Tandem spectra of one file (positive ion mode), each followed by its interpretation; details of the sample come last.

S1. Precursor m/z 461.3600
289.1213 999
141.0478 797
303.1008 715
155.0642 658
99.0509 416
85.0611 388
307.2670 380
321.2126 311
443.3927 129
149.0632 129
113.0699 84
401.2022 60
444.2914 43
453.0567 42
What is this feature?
Ion formula probably C29H49O4+. This scan alone may not settle the call. Much of the strong signal is not assigned to this ion. RT 1390 s.

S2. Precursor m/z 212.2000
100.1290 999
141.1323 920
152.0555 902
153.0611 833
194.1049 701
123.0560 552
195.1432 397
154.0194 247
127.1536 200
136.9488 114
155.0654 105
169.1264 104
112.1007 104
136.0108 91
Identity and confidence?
Ion formula probably C13H26NO+. This scan alone may not settle the call. Much of the strong signal is not assigned to this ion. RT 1463 s.

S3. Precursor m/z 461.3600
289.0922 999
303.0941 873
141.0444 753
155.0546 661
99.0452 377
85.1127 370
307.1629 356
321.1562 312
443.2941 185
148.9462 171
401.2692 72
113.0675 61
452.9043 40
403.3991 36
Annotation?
Small ions: 141.0444 C9H5N2+, 99.0452 C5H7O2+. RT 1478 s.

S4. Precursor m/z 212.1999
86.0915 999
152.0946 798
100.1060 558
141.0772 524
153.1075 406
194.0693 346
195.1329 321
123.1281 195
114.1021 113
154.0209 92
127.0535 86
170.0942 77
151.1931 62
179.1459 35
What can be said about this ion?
Ion formula probably C13H26NO+. This scan alone may not settle the call. Much of the strong signal is not assigned to this ion. RT 1495 s.

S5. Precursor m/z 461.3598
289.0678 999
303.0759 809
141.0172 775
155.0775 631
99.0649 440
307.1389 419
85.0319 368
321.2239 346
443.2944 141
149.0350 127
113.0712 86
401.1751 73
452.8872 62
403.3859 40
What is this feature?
Ion formula probably C29H49O4+. This scan alone may not settle the call. Much of the strong signal is not assigned to this ion. RT 1516 s.

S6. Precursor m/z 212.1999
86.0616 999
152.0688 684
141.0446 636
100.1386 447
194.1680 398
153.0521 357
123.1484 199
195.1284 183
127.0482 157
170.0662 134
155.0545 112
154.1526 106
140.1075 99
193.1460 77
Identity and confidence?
Ion formula probably C13H26NO+. Much of the strong signal is not assigned to this ion. RT 1558 s.

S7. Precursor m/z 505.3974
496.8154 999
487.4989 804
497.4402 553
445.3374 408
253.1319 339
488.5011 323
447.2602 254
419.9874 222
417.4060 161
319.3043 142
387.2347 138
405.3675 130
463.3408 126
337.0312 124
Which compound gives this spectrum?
Reads as siloxane background ion. This scan alone may not settle the call. RT 1566 s.

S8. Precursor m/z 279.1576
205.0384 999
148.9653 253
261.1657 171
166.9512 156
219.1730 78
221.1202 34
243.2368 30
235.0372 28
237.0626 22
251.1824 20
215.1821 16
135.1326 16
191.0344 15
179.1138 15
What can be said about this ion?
Ion formula C16H23O4+; adduct and structure open. This scan alone may not settle the call. Much of the strong signal is not assigned to this ion. RT 1578 s.

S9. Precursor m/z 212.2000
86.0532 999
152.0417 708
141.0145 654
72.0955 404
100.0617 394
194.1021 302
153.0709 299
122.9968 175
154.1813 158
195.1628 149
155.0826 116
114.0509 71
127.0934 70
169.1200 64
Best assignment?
Ion formula probably C13H26NO+. Much of the strong signal is not assigned to this ion. RT 1583 s.

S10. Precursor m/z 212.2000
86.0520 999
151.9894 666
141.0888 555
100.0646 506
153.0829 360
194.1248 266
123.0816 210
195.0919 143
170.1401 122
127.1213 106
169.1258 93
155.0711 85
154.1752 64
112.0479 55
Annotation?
Ion formula probably C13H26NO+. Much of the strong signal is not assigned to this ion. RT 1638 s.

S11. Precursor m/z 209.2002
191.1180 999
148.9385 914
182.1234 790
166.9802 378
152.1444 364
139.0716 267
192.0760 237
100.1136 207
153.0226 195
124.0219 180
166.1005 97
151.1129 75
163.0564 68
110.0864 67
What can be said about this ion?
Ion formula probably C13H25N2+. This scan alone may not settle the call. Much of the strong signal is not assigned to this ion. RT 1640 s.

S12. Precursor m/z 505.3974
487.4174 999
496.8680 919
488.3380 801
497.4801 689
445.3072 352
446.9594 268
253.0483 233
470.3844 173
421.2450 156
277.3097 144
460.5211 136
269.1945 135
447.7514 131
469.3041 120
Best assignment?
Ion formula probably C30H53N2O4+. This scan alone may not settle the call. Much of the strong signal is not assigned to this ion. RT 1655 s.

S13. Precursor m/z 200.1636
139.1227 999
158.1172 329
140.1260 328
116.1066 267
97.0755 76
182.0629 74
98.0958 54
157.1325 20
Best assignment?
Ion formula probably C11H22NO2+. The call may need more than this one scan. RT 1661 s.

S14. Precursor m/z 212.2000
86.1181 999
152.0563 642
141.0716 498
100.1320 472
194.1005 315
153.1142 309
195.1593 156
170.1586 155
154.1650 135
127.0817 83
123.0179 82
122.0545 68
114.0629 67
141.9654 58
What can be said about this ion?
Ion formula probably C13H26NO+. Much of the strong signal is not assigned to this ion. RT 1676 s.

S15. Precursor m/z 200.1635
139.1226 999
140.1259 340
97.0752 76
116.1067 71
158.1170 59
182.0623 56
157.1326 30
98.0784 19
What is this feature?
Ion formula probably C11H22NO2+. The call may need more than this one scan. RT 1710 s.

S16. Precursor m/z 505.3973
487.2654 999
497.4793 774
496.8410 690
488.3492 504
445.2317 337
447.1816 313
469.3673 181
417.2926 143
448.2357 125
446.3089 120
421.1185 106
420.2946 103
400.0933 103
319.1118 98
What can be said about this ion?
Ion formula probably C30H53N2O4+. This scan alone may not settle the call. Much of the strong signal is not assigned to this ion. RT 1715 s.

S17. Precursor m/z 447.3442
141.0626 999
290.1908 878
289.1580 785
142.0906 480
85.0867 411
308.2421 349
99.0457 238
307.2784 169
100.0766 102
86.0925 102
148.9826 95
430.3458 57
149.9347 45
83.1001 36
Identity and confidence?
Ion formula probably C28H47O4+. This scan alone may not settle the call. Much of the strong signal is not assigned to this ion. RT 1718 s.

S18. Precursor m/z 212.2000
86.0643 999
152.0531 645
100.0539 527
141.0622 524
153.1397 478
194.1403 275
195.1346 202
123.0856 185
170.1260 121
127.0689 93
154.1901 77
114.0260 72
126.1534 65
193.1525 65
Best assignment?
Ion formula probably C13H26NO+. Much of the strong signal is not assigned to this ion. RT 1727 s.

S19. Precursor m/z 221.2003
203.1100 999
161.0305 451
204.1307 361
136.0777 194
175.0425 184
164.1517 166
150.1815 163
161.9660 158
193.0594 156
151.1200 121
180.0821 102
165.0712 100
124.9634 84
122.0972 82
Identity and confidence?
Small ions: 122.0972 C8H12N+. RT 1756 s.

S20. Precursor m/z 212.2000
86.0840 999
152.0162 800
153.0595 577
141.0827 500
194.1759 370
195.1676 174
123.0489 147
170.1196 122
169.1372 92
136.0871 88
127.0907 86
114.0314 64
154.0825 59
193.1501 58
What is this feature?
Ion formula probably C13H26NO+. Much of the strong signal is not assigned to this ion. RT 1758 s.

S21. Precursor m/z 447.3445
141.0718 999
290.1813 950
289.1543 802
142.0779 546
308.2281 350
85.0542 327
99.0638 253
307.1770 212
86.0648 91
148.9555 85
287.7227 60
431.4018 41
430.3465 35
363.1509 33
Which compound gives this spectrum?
Ion formula probably C28H47O4+. This scan alone may not settle the call. Much of the strong signal is not assigned to this ion. RT 1760 s.

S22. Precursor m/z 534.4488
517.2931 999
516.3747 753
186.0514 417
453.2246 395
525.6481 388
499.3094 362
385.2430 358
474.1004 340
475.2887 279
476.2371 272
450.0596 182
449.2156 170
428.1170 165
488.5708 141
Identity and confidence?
Ion formula probably C33H60NO4+. This scan alone may not settle the call. Much of the strong signal is not assigned to this ion. RT 1763 s.

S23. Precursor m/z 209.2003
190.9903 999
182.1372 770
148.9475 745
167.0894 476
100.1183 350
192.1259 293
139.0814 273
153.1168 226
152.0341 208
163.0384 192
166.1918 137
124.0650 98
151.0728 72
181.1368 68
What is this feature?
Ion formula C13H25N2+; adduct and structure open. This scan alone may not settle the call. Much of the strong signal is not assigned to this ion. RT 1771 s.

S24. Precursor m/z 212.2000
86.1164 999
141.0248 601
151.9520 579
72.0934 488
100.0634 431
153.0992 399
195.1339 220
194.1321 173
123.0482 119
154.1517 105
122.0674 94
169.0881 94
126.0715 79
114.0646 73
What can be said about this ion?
Ion formula probably C13H26NO+. Much of the strong signal is not assigned to this ion. RT 1826 s.

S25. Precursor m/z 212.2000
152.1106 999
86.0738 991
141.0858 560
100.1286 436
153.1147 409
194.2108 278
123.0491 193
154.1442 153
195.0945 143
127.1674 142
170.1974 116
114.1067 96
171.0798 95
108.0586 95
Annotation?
Ion formula probably C13H26NO+. Much of the strong signal is not assigned to this ion. RT 1847 s.

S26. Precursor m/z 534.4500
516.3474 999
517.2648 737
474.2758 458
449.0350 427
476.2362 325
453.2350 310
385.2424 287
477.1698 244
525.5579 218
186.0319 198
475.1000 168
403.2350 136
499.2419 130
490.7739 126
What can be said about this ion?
Ion formula probably C33H60NO4+. This scan alone may not settle the call. Much of the strong signal is not assigned to this ion. RT 1857 s.

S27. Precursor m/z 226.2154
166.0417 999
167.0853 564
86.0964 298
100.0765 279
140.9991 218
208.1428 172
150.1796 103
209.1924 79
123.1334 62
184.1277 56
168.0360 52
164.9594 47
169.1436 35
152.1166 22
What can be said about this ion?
Small ions: 100.0765 C5H10NO+, 86.0964 C5H12N+. RT 1866 s.

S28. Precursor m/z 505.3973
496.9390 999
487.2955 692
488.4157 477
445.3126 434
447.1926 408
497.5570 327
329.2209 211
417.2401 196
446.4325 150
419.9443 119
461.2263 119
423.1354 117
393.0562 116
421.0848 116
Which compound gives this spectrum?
Ion formula probably C30H53N2O4+. This scan alone may not settle the call. Much of the strong signal is not assigned to this ion. RT 1870 s.

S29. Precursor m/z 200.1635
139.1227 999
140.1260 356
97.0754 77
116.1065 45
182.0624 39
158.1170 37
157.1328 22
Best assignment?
Ion formula probably C11H22NO2+. The call may need more than this one scan. RT 1872 s.

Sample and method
MS platform: LTQ Velos ETD
Run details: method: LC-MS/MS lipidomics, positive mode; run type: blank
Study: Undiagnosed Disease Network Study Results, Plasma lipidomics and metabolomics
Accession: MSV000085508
